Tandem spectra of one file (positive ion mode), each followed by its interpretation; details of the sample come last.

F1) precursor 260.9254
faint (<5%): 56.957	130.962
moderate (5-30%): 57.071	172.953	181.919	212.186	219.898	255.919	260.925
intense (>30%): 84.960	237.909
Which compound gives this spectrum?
Reads as inorganic or metal-containing ion. Estimated probability 0.80. Eluted at 496 s.

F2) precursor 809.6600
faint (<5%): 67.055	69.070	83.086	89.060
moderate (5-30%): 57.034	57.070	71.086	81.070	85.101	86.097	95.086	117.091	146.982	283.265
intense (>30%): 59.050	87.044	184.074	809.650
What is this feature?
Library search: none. No formula scored well. By mass alone: 117.091 C6H13O2+, 95.086 C7H11+, 87.044 C4H7O2+, 86.097 C5H12N+, 85.101 C6H13+, 81.070 C6H9+, 71.086 C5H11+, 59.050 C3H7O+, 57.070 C4H9+, 57.034 C3H5O+. Eluted at 455 s.

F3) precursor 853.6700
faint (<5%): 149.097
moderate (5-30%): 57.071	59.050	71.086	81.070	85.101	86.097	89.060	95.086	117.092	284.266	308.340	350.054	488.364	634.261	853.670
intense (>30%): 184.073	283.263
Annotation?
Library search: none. No formula scored well. By mass alone: 117.092 C6H13O2+, 95.086 C7H11+, 89.060 C4H9O2+, 86.097 C5H12N+, 85.101 C6H13+, 81.070 C6H9+, 71.086 C5H11+, 59.050 C3H7O+, 57.071 C4H9+. Eluted at 435 s.

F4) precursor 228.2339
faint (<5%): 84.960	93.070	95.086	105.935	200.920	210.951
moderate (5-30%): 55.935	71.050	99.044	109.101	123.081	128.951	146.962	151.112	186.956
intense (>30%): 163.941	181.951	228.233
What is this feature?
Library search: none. No formula scored well. By mass alone: 71.050 C4H7O+. Eluted at 497 s.

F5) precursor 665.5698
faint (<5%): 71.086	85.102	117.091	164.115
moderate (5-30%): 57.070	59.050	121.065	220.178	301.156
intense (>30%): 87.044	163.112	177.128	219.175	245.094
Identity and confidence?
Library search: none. No formula scored well. By mass alone: 163.112 C11H15O+, 121.065 C8H9O+, 87.044 C4H7O2+, 59.050 C3H7O+, 57.070 C4H9+. Eluted at 446 s.

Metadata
Source: Homo sapiens
MS platform: Q Exactive
Sample: clinical group: healthy; material: vagina; extract: ethanol-water (9:1); method: C18 positive ESI, Q Exactive
Project: Amerindians UrbanizationGradient
Accession: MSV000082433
